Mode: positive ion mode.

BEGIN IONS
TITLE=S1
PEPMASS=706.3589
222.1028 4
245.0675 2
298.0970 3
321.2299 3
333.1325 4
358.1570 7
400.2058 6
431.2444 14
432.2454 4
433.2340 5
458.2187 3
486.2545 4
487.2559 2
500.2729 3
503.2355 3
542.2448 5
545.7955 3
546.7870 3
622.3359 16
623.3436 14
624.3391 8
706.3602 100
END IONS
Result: Ion C36H53N5NaO6S+, likely [M+Na]+ of C36H53N5O6S; structure open. Class: Carboxylic acids and derivatives. This ion alone may not settle the call. Estimated probability 0.84. Eluted at 251 s.

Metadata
Species: Alcyonacea (coral)
Acquired on: maXis 4G
Preparation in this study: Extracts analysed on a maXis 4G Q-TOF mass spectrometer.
Material: coral extract
Method: maXis 4G, LC-MS/MS
Title: SIO coral
Tags: coral
Accession: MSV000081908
